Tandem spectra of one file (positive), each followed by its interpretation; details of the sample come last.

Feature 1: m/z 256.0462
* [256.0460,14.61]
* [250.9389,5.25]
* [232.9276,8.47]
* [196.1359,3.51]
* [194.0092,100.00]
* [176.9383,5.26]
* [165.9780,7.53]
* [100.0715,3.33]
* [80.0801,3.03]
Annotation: Ranked ion formulas (unconfirmed): C11H14NO2S2+ 0.18. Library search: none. tR 257 s.

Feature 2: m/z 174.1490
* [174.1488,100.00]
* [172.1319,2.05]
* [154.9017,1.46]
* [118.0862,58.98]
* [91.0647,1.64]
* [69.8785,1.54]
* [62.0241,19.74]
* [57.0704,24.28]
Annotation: C9H20NO2+; most likely C9H19NO2 as [M+H]+. No structure assigned. (p = 0.88). tR 212 s.
Peaks:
- m/z 57.0704 C4H9+
- m/z 62.0241 CH4NO2+
- m/z 118.0862 C5H12NO2+ (C4H8 lost)
- m/z 174.1488 precursor

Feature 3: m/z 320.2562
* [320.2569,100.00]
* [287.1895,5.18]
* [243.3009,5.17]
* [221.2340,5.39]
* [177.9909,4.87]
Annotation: Best ion formula, uncertain: C18H35NNaO2+. This ion alone may not settle the call. tR 368 s.

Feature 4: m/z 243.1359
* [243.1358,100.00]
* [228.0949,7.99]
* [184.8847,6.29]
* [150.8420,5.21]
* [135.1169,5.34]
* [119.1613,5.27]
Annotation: Composition C14H20NaO2+; not identified further. This ion alone may not settle the call. tR 367 s.

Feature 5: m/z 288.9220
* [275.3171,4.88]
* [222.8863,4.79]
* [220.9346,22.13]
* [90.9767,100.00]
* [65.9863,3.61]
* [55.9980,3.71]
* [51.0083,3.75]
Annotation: Likely inorganic or metal-containing ion. This scan alone may not settle the call. (p = 0.78). tR 198 s.

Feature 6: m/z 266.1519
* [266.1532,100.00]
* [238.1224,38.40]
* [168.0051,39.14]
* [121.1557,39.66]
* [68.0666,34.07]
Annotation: Best ion formula, uncertain: C13H25KNO2+. This ion alone may not settle the call. tR 284 s.

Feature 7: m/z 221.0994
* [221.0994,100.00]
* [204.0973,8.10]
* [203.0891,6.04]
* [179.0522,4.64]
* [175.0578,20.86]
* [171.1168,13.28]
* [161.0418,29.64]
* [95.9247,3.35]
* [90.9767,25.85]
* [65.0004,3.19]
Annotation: C13H17OS+; most likely C13H16OS as [M+H]+. No structure assigned. (p = 0.90). tR 257 s.
Peaks:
- m/z 161.0418 C10H9S+ (C3H8O lost)
- m/z 171.1168 C13H15+ (H2OS lost)
- m/z 175.0578 C11H11S+ (C2H6O lost)
- m/z 179.0522 C10H11OS+ (C3H6 lost)
- m/z 203.0891 C13H15S+ (H2O lost)
- m/z 204.0973 C13H16S+•
- m/z 221.0994 precursor

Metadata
Source given for the study: environmental samples
MS platform: Q Exactive
Study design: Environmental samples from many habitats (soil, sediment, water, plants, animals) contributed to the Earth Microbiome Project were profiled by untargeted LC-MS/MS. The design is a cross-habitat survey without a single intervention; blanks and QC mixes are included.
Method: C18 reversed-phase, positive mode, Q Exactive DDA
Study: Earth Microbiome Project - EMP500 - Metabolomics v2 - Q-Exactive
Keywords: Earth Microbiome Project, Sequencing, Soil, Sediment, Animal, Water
